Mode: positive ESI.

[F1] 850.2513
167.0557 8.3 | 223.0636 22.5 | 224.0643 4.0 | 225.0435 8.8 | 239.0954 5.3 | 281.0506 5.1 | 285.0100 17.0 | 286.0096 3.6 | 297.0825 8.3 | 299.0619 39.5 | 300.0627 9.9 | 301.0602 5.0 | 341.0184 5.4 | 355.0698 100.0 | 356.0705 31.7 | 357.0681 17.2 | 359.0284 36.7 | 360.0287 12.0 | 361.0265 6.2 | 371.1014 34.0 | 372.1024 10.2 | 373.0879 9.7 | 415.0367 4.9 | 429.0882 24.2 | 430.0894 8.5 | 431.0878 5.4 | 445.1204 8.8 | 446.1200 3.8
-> Reads as siloxane background ion. (p = 0.95). RT = 556 s

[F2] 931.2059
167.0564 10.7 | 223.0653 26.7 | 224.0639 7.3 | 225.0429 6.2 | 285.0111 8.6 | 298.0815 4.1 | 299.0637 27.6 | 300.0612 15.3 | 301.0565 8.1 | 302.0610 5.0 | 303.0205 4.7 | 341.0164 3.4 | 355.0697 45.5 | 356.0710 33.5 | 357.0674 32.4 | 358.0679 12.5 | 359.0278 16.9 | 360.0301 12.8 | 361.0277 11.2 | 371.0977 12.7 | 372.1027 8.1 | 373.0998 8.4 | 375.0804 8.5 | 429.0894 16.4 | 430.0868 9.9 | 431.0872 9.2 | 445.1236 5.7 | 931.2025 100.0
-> Reads as siloxane background ion. (p = 0.95). RT = 530 s

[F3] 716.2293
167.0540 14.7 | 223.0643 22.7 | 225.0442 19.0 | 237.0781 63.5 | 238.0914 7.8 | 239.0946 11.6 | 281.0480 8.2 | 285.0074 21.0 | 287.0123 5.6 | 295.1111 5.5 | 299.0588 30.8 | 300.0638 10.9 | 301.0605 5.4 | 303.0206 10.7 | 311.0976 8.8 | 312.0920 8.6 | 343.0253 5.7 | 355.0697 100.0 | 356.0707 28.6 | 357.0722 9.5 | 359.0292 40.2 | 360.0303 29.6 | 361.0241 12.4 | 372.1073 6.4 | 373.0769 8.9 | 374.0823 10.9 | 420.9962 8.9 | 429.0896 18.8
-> Reads as siloxane background ion. (p = 0.95). RT = 548 s

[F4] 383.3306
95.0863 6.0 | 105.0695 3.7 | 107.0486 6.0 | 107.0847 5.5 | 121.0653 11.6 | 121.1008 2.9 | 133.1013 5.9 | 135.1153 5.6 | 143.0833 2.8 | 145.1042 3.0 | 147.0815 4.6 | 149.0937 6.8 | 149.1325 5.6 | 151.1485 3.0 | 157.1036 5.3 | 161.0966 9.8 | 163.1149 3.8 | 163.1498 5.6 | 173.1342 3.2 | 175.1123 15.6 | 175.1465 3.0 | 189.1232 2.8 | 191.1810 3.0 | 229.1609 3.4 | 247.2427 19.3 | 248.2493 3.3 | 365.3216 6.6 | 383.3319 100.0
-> [M+H]+ of C27H42O; best candidate, uncertain: CC(C)CCCC(C)C1CCC2C3=CC=C4CC(=O)CCC4(C)C3CCC21C. (p = 0.63). RT = 543 s.
Chance of each structure for C27H42O [M+H]+: 63% CC(C)CCCC(C)C1CCC2C3=CC=C4CC(=O)CCC4(C)C3CCC21C; 10% 3,5-cholestadien-7-one, CC(C)CCCC(C)C1CCC2C3C(=O)C=C4C=CCCC4(C)C3CCC12C; 27% not listed
Fragment ions: m/z 383.3319 precursor; m/z 247.2427 C18H31+; m/z 175.1123 C12H15O+; m/z 161.0966 C11H13O+; m/z 151.1485 C11H19+; m/z 149.1325 C11H17+; m/z 133.1013 C10H13+; m/z 121.1008 C9H13+; m/z 121.0653 C8H9O+; m/z 107.0847 C8H11+; m/z 107.0486 C7H7O+; m/z 105.0695 C8H9+; m/z 95.0863 C7H11+

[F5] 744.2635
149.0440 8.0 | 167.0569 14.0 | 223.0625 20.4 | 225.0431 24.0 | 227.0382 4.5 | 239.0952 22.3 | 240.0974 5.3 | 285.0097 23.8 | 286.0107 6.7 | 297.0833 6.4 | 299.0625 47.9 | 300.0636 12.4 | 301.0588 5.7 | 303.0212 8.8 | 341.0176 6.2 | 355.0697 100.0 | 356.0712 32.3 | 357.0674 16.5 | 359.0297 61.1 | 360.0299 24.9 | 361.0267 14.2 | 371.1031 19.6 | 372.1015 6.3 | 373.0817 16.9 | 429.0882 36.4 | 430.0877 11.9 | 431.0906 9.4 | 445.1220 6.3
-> Reads as siloxane background ion. (p = 0.95). RT = 566 s

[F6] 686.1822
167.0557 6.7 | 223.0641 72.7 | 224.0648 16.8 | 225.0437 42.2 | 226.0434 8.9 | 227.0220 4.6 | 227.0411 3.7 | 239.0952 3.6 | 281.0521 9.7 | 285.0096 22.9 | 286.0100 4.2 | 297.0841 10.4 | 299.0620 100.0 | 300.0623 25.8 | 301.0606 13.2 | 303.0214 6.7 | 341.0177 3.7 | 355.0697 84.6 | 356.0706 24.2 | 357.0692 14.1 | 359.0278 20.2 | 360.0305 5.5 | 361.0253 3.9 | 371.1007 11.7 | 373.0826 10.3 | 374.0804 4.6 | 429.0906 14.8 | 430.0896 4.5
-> Reads as siloxane background ion. (p = 0.95). RT = 545 s

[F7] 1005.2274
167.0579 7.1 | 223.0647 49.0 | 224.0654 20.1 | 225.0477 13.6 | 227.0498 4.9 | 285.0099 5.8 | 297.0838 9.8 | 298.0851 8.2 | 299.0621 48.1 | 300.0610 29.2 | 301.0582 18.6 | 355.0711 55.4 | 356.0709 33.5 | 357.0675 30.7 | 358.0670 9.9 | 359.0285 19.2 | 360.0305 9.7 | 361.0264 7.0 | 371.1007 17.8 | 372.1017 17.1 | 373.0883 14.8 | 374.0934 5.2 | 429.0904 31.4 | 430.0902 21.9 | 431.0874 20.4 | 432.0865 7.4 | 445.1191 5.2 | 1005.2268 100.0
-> Reads as siloxane background ion. (p = 0.95). RT = 560 s

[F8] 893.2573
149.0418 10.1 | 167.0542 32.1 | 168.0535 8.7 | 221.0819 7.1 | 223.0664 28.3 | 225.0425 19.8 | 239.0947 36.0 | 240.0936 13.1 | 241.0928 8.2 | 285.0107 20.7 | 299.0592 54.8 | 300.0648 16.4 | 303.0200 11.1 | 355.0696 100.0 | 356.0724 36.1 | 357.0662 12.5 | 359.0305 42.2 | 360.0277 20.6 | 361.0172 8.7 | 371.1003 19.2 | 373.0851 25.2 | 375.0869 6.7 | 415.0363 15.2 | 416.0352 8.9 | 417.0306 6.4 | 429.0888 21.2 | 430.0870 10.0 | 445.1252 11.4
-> Reads as siloxane background ion. (p = 0.95). RT = 558 s

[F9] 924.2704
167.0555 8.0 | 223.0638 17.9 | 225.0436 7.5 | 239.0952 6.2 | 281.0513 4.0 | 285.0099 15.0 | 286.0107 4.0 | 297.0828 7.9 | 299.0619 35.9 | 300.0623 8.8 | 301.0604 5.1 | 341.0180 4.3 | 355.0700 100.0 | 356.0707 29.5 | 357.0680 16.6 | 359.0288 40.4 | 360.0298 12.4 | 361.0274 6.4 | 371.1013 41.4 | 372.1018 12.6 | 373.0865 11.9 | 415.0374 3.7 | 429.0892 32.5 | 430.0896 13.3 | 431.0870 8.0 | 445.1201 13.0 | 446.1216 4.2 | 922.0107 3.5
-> Reads as siloxane background ion. (p = 0.95). RT = 578 s

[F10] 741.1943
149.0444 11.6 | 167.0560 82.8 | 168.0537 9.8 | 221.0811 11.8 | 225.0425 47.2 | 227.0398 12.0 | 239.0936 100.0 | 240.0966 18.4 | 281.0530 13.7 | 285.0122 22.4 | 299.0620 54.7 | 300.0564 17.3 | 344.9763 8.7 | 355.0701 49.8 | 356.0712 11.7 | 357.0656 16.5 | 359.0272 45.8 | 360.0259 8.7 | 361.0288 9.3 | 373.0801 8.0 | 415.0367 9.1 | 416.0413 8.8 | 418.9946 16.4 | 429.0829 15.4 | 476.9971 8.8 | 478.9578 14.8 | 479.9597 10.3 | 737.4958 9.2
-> Fragments with one fitting formula: 167.0560 C6H7N4O2+, 149.0444 C5H9O5+. No confident formula. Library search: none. RT = 572 s

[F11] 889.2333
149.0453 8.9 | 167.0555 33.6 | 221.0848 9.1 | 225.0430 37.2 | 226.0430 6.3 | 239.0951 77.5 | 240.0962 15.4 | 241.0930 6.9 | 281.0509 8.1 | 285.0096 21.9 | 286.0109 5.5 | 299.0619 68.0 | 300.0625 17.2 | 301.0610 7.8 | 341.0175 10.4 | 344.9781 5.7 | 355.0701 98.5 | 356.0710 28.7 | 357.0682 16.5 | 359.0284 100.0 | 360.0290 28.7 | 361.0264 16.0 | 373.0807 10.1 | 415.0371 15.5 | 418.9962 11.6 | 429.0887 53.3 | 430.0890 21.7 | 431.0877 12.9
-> Reads as siloxane background ion. (p = 0.95). RT = 579 s

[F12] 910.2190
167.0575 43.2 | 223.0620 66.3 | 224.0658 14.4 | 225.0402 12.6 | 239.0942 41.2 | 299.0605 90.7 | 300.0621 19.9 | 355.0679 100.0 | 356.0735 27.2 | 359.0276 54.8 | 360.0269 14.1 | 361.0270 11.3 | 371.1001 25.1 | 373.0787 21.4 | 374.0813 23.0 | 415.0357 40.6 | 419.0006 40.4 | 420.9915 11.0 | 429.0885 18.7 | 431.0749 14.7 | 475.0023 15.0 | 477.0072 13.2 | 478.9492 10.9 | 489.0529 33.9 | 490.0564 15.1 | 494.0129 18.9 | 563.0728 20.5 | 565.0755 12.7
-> Reads as siloxane background ion. (p = 0.95). RT = 560 s

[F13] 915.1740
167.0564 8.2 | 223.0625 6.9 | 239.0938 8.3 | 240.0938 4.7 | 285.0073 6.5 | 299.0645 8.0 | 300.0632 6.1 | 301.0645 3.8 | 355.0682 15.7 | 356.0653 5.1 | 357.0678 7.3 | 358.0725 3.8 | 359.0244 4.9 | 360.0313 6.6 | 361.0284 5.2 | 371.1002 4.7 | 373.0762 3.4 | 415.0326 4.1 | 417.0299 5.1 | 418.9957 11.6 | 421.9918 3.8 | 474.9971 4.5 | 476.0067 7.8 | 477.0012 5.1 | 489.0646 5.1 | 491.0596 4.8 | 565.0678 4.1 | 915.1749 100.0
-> Fragments with one fitting formula: 167.0564 C6H7N4O2+. No confident formula. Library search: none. RT = 577 s

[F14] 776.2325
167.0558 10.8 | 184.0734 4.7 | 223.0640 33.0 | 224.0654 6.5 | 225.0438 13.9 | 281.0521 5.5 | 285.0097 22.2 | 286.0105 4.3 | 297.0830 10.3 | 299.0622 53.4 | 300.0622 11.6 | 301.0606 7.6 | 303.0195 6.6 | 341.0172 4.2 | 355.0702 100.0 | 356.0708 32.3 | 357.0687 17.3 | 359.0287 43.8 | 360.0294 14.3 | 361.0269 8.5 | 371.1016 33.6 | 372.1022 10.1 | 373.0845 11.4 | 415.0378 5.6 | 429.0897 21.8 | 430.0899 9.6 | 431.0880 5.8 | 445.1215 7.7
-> Reads as siloxane background ion. (p = 0.95). RT = 532 s

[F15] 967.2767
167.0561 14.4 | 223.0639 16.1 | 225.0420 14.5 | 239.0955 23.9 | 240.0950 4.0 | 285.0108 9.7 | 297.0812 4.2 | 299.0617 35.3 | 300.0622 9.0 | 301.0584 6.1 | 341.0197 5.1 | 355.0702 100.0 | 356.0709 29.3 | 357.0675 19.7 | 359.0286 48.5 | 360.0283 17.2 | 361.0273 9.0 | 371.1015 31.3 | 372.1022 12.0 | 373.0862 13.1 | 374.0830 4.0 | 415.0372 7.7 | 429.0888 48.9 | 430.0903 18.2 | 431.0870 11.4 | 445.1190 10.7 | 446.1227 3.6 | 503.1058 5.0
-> Reads as siloxane background ion. (p = 0.95). RT = 579 s

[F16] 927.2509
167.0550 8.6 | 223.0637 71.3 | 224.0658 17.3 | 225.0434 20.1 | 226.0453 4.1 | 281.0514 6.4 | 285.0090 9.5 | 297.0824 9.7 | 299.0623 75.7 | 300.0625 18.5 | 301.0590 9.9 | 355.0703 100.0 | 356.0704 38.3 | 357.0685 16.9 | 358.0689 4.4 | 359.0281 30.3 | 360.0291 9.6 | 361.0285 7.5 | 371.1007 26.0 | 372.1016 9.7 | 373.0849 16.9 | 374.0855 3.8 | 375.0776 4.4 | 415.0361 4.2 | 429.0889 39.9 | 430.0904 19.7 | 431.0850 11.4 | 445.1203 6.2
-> Reads as siloxane background ion. (p = 0.95). RT = 539 s

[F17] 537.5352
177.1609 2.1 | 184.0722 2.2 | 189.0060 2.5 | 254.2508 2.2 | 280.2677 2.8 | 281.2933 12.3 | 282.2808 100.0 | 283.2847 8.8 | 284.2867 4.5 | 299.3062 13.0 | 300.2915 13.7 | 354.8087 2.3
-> Tentative composition C34H69N2O2+. This scan alone may not settle the call. RT = 574 s

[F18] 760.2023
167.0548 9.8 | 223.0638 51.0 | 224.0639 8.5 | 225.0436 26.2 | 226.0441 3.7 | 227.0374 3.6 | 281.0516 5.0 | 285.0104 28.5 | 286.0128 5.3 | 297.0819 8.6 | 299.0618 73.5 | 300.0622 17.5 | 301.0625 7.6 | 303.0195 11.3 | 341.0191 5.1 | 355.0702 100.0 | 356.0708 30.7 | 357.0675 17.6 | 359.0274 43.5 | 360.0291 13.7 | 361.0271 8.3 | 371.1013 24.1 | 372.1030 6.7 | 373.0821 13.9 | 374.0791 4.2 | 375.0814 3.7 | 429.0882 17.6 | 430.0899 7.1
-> Reads as siloxane background ion. (p = 0.95). RT = 567 s

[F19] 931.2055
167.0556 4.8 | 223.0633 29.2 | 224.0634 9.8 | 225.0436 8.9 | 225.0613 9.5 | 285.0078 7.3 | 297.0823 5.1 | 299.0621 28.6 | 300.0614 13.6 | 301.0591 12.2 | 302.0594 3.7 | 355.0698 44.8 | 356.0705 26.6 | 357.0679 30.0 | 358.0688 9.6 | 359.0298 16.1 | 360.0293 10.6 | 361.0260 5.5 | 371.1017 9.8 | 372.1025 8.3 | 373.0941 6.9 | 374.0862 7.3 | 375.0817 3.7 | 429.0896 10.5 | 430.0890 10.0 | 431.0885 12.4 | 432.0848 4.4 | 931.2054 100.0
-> Reads as siloxane background ion. (p = 0.95). RT = 540 s

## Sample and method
Source given for the study: Chordata
Mass spectrometer: maXis
Sample: material: feces (bile acid extract); animal group: birds; health: no disease reported; method: C18 reverse phase, ESI positive, maXis Impact HD; extract: methanol (100%)
Title: TEST Bile Acids
